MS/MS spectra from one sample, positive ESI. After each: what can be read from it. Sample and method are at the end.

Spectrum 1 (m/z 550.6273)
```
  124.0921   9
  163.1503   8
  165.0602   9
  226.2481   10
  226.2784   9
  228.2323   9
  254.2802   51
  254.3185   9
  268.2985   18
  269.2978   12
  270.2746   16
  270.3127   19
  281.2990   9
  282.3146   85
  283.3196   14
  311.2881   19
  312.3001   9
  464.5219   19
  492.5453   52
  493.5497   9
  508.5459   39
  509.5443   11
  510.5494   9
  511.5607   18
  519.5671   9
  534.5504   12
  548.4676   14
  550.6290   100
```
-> Best ion formula, uncertain: C38H80N+. Elutes at 643 s.

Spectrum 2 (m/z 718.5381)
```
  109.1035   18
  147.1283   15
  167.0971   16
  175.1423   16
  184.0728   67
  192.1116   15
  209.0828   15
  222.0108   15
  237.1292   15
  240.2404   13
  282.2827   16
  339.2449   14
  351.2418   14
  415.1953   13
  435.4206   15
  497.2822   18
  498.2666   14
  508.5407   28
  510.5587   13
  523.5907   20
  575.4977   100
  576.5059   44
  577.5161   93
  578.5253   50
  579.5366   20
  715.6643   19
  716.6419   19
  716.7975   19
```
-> Best ion formula, uncertain: C39H77NO8P+. This scan alone may not settle the call. (p = 0.66). Elutes at 636 s.
Annotated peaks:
  209.0828 = C14H11NO+•
  435.4206 = C29H55O2+
  508.5407 = C34H70NO+
  510.5587 = C34H72NO+
  575.4977 = C37H67O4+
  576.5059 = C33H71NO4P+
  577.5161 = C37H69O4+
  578.5253 = C33H73NO4P+
  579.5366 = C37H71O4+

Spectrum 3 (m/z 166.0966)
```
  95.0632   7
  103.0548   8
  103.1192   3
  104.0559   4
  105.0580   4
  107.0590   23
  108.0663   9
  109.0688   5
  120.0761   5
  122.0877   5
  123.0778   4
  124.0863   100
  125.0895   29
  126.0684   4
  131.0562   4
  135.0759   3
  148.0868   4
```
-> Best ion formula, uncertain: C8H12N3O+. The call may need more than this one scan. (p = 0.54). Elutes at 647 s.
Annotated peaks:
  107.0590 = C6H7N2+
  124.0863 = C6H10N3+
  148.0868 = C8H10N3+

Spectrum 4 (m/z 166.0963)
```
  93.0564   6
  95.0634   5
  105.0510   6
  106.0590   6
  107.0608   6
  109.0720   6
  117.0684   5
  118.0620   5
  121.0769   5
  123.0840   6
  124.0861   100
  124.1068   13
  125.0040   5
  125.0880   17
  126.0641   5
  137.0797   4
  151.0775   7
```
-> Ion C8H12N3O+, likely [M+H]+ of C8H11N3O; structure open. This scan alone may not settle the call. (p = 0.85). Elutes at 614 s.
Annotated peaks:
  107.0608 = C6H7N2+
  124.0861 = C6H10N3+
Chance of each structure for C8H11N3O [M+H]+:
  0.15 N-(4,6-dimethylpyrimidin-2-yl)acetamide, CC(=O)Nc1nc(C)cc(C)n1
  0.85 something else

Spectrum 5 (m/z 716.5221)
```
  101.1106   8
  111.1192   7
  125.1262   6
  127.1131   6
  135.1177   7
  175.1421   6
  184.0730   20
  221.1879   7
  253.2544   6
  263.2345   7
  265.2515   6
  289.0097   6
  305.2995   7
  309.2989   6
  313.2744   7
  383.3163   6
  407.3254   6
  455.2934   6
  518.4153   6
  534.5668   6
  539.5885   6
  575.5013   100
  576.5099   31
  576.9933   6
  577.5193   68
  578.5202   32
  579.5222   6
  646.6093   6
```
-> Best ion formula, uncertain: C39H75NO8P+. Likely class: Glycerophospholipids. (p = 0.81). Elutes at 655 s.
Annotated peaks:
  221.1879 = C15H25O+
  263.2345 = C18H31O+
  265.2515 = C18H33O+
  313.2744 = C19H37O3+
  407.3254 = C22H48O4P+
  455.2934 = C25H44O5P+
  575.5013 = C37H67O4+
  576.5099 = C33H71NO4P+
  577.5193 = C37H69O4+

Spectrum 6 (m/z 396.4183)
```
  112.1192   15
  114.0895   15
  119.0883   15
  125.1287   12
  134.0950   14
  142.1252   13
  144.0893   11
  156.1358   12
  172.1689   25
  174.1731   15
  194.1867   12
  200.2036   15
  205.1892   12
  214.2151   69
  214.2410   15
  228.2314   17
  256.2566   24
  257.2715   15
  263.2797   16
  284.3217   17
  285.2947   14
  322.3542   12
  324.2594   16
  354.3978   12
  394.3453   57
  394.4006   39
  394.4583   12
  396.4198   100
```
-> Best ion formula, uncertain: C26H54NO+. Some main peaks are unassigned, so the spectrum may be mixed. Elutes at 629 s.

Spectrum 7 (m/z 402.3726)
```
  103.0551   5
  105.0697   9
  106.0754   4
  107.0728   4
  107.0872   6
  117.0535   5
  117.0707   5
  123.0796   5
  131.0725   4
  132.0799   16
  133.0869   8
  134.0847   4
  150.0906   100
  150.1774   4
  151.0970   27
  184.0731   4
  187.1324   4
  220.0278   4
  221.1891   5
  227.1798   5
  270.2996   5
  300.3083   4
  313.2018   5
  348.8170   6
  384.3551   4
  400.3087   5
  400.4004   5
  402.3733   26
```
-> Low-mass fragments fit 132.0799 C9H10N+, 105.0697 C8H9+. Formula candidates: C27H48NO+, score 0.17. Elutes at 619 s.

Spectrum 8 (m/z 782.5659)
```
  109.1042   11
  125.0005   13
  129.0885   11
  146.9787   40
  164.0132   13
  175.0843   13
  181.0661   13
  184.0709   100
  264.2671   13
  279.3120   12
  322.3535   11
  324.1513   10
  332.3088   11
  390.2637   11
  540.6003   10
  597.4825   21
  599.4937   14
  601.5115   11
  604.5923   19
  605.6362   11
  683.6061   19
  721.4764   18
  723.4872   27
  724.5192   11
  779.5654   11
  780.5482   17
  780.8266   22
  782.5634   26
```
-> Best ion formula, uncertain: C44H81NO8P+. Elutes at 643 s.

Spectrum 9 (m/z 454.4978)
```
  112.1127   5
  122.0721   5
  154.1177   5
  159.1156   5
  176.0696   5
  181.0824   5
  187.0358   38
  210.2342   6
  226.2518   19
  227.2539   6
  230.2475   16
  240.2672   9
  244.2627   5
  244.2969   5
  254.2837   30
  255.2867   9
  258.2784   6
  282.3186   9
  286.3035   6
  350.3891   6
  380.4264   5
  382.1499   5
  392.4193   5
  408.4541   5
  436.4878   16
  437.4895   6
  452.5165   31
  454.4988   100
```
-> Precursor loses H2O to 436.4878. Low-mass fragments fit 112.1127 C7H14N+. Elutes at 617 s.

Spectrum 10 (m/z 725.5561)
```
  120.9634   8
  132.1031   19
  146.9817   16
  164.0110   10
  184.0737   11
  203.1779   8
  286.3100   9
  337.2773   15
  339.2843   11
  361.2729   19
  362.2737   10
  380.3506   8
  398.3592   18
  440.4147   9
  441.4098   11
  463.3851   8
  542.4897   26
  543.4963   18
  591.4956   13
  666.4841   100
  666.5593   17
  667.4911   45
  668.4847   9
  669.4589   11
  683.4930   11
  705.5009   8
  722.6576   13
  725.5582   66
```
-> A weak lead: SM 36:4;O2, C41H77N2O6P, [M+H]+. (p = 0.52). Elutes at 602 s.
Annotated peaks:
  164.0110 = C4H7NO4P+
  203.1779 = C15H23+
  286.3100 = C18H40NO+
  380.3506 = C24H46NO2+
  398.3592 = C24H48NO3+
  441.4098 = C31H53O+
  542.4897 = C36H64NO2+
  666.4841 = C38H69NO6P+
  666.5593 = C40H77NO4P+
  667.4911 = C38H70NO6P+•
  725.5582 = C41H78N2O6P+ precursor

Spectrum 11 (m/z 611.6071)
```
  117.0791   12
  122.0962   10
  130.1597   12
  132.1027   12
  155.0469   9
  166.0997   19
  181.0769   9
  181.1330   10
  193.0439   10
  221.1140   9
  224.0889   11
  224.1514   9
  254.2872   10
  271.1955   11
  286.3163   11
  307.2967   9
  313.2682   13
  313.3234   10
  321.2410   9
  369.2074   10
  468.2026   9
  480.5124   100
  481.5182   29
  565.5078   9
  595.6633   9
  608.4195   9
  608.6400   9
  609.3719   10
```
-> Low-mass fragments fit 130.1597 C8H20N+, 122.0962 C8H12N+. Formula candidates: C38H79N2O3+, score 0.32. Elutes at 646 s.

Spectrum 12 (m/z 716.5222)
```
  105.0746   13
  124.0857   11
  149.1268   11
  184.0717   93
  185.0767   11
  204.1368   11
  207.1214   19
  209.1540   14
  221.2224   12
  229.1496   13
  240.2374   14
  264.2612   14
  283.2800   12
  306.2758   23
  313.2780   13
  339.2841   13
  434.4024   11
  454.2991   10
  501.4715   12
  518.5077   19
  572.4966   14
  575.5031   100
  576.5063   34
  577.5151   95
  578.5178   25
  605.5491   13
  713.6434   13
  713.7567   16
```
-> Best ion formula, uncertain: C39H75NO8P+. Likely class: Glycerophospholipids. (p = 0.64). Elutes at 619 s.
Annotated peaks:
  204.1368 = C13H18NO+
  207.1214 = C9H19O5+
  209.1540 = C13H21O2+
  306.2758 = C20H36NO+
  575.5031 = C37H67O4+
  577.5151 = C37H69O4+

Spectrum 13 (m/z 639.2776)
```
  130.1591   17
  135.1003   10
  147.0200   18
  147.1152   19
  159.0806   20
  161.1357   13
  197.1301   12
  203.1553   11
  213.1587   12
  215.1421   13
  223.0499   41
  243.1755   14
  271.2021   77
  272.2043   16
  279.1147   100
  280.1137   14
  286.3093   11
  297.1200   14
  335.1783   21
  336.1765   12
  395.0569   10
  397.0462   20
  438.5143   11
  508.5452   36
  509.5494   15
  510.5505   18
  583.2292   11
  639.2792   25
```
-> Low-mass fragments fit 135.1003 C6H15O3+, 130.1591 C8H20N+. Elutes at 629 s.

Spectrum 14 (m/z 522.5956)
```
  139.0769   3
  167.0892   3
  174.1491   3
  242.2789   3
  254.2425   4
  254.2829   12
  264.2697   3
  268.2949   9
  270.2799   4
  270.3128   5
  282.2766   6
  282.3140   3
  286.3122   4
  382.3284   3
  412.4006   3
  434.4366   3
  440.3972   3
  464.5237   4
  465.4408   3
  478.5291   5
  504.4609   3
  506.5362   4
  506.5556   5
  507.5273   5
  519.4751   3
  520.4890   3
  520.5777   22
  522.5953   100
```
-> Best ion formula, uncertain: C36H76N+. Elutes at 605 s.

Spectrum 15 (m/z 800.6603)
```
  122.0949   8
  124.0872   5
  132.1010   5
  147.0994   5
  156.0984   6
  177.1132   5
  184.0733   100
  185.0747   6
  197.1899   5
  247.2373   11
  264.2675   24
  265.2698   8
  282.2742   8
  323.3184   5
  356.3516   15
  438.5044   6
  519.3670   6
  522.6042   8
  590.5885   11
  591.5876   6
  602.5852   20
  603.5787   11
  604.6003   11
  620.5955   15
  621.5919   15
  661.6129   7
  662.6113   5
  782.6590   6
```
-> Precursor loses C6H12O6 to 620.5955. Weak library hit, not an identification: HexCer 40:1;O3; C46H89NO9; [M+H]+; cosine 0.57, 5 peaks. Elutes at 619 s.

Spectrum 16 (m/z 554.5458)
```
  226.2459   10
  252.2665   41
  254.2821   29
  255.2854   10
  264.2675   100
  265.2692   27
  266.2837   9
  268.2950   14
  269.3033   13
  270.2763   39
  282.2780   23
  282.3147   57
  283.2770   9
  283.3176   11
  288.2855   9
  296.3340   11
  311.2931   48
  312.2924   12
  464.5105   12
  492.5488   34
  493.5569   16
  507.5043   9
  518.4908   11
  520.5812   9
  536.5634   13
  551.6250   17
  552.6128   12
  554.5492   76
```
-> Formula candidates: C35H72NO3+, score 0.60. The first would be C35H71NO3 as [M+H]+. Assuming C35H72NO3+: main product ions: 492.5488 C34H70N+, 311.2931 C20H39O2+, 282.3147 C19H40N+, 282.2780 C18H36NO+, 270.2763 C17H36NO+, 266.2837 C18H36N+, 264.2675 C18H34N+, 254.2821 C17H36N+, 252.2665 C17H34N+. Elutes at 648 s.

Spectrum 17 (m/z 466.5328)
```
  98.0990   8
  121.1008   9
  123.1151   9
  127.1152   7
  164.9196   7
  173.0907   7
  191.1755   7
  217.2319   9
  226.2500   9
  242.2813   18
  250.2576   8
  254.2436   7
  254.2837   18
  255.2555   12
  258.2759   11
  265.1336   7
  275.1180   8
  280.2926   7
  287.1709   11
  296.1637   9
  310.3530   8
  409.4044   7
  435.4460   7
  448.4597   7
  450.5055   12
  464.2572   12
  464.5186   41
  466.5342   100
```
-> Best ion formula, uncertain: C32H68N+. Elutes at 649 s.

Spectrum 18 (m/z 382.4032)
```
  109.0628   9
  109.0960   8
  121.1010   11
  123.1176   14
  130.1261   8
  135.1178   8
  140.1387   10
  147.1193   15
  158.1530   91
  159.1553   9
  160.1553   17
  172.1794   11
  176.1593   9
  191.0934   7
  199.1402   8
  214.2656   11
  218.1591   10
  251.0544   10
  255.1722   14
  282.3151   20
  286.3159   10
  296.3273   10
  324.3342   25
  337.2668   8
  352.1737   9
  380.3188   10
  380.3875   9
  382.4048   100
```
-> Best ion formula, uncertain: C25H52NO+. Elutes at 640 s.

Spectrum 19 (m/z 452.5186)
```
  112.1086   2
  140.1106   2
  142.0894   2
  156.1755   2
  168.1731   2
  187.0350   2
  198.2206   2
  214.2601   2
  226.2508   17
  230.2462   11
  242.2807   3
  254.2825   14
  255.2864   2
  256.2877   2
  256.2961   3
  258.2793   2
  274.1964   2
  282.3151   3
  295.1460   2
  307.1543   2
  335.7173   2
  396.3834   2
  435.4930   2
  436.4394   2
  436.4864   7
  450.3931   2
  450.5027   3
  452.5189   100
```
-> Precursor loses NH3 to 435.4930. Low-mass fragments fit 168.1731 C11H22N+. Elutes at 630 s.

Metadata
Source: Homo sapiens
MS platform: maXis
Study design: Sputum from cystic fibrosis patients was cultured at different pH values (5 to 8.5) to see how pH changes the sputum metabolome. Each patient sample is compared across the pH series, with uncultured sputum and a control series (Con) also included.
Dose: pH 7.5
Material: cystic fibrosis sputum
Treatment: culture in medium at set pH
Clinical group: cystic fibrosis
Title: WinCF pH Experiment Dec 2015
